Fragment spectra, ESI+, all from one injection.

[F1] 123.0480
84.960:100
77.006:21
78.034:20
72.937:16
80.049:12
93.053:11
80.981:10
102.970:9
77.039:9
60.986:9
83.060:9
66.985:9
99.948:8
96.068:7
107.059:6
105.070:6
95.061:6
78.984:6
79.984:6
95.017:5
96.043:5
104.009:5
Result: Losses from the precursor: C2H6O to 77.006. It comes off at 306 s.

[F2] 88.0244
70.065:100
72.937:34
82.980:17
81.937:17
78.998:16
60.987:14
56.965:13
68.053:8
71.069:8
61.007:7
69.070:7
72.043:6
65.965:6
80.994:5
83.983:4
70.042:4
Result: Unassigned. It comes off at 317 s.

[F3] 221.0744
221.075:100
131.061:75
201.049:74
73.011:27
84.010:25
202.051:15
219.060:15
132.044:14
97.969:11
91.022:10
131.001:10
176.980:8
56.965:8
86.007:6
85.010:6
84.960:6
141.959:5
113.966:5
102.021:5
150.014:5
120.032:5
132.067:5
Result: Tentative formulas, best first: C11H13N2OS+ 0.60. The first would be C11H12N2OS as [M+H]+. If C11H13N2OS+: main product ions: 132.044 C8H6NO+, 131.061 C8H7N2+, 97.969 C3NOS+, 91.022 C3H7OS+, 86.007 C3H4NS+, 85.010 C4H5S+, 73.011 C3H5S+. It comes off at 336 s.

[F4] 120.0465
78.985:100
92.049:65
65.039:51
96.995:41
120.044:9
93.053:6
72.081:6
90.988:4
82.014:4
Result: Ion C7H6NO+, likely [M+H]+ of C7H5NO; structure open. Some main peaks are unassigned, so the spectrum may be mixed. It comes off at 316 s.

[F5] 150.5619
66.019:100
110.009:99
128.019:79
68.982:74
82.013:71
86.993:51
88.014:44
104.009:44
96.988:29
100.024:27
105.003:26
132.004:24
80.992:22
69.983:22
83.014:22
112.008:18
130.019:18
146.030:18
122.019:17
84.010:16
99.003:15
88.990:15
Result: Unassigned. It comes off at 323 s.

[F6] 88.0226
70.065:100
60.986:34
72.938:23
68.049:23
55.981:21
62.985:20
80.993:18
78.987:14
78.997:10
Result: No annotation. It comes off at 301 s.

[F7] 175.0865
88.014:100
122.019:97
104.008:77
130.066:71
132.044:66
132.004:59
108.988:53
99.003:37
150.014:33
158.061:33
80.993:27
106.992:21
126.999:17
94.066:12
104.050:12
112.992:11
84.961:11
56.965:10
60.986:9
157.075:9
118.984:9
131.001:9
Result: The ion is C10H11N2O+. Some main peaks are unassigned, so the spectrum may be mixed. It comes off at 299 s.

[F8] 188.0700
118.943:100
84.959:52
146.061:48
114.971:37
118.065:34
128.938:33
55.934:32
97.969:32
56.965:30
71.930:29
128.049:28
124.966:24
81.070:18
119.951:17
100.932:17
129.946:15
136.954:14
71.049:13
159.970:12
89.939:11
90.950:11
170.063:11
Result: Best ion formula, uncertain: C11H10NO2+. Some main peaks are unassigned, so the spectrum may be mixed. It comes off at 303 s.

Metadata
Source: Pseudomonas protegens
Acquired on: maXis
Preparation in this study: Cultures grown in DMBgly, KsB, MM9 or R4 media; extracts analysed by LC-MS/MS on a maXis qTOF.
This injection: strain: Pf5; medium: DMBgly
Study: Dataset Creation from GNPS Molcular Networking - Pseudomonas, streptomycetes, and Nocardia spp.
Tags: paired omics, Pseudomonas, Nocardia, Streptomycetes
